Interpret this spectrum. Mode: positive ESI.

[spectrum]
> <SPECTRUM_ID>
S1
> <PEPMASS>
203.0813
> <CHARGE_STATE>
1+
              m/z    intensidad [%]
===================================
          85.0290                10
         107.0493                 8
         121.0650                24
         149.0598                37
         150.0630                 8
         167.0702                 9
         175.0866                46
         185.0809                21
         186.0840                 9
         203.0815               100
Precursor loses CO to 175.0866. Ion formula probably C11H11N2O2+. tR 161 s.

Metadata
Source given for the study: Synechococcus and Environmental
Mass spectrometer: Q-Exactive HF
Preparation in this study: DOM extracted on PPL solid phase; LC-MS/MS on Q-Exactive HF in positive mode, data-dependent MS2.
Method: Q-Exactive HF, positive mode, MS2
Project: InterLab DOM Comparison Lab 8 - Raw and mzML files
